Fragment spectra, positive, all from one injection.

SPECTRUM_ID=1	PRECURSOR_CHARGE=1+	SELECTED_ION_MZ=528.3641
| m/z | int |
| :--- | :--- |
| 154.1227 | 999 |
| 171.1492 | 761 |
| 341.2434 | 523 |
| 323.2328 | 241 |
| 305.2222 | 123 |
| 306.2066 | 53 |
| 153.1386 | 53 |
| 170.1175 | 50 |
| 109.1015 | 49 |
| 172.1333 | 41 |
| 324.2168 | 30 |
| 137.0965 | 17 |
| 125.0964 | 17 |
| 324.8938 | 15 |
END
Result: Candidate ion formulas, none certain: C27H50N3O7+ 0.26. Elutes at 6.6 min.

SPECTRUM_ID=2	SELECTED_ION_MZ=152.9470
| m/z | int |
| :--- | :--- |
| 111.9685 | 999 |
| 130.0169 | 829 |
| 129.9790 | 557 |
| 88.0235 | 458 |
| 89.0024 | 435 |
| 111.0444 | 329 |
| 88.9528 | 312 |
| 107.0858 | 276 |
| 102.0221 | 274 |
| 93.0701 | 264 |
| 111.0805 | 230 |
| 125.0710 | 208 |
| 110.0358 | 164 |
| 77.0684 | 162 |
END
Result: Unknown. Elutes at 6.7 min.

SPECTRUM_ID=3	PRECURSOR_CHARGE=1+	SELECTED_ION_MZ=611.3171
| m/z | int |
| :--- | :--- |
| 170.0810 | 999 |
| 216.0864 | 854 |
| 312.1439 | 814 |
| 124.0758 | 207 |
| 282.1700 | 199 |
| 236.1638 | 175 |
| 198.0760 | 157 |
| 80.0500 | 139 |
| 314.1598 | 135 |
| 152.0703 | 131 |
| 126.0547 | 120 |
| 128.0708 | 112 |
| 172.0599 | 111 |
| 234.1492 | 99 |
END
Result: Unassigned. Elutes at 6.7 min.

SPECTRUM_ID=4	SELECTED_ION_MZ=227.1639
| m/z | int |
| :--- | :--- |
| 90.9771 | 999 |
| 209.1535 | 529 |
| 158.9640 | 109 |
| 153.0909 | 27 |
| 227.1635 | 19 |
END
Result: Tentative composition C13H23O3+. Much of the strong signal is not assigned to this ion. Elutes at 7.1 min.

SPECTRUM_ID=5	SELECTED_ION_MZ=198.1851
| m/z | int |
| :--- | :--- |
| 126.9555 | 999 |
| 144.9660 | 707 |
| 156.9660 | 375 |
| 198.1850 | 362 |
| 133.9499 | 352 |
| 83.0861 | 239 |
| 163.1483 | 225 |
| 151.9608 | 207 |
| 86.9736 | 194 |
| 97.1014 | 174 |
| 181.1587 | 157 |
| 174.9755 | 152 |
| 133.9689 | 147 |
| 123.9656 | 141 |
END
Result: Ion formula C12H24NO+; adduct and structure open. This scan alone may not settle the call. Much of the strong signal is not assigned to this ion. Elutes at 7.3 min.

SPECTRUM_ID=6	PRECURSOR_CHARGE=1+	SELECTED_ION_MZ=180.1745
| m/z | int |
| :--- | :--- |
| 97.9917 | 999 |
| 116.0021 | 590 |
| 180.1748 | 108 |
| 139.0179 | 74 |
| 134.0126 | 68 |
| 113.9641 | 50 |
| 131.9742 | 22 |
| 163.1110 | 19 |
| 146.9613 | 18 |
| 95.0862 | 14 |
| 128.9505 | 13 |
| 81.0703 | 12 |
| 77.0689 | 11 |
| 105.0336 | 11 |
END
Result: Tentative composition C12H22N+. May be an in-source fragment. Much of the strong signal is not assigned to this ion. Elutes at 7.3 min.

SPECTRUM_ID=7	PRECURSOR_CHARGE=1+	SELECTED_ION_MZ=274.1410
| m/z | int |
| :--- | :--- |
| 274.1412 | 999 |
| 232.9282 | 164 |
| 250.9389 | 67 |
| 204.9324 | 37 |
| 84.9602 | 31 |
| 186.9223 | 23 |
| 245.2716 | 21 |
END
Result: Ion formula C14H21NNaO3+; adduct and structure open. Another ion of the same compound would help confirm this. Elutes at 7.4 min.

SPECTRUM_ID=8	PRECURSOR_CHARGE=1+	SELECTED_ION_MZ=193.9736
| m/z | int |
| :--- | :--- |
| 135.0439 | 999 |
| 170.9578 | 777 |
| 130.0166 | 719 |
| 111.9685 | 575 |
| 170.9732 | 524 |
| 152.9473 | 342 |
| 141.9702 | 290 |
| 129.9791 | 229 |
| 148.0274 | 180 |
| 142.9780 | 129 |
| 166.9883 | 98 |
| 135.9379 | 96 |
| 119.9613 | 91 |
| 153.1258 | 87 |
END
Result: Likely inorganic or metal-containing ion. This scan alone may not settle the call. Elutes at 8.5 min.

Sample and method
MS platform: Q Exactive
Method: Q Exactive, positive mode, top5 DDA
Run type: standard
Project: Pseudonitzschia Cell Extracts 191228
Accession: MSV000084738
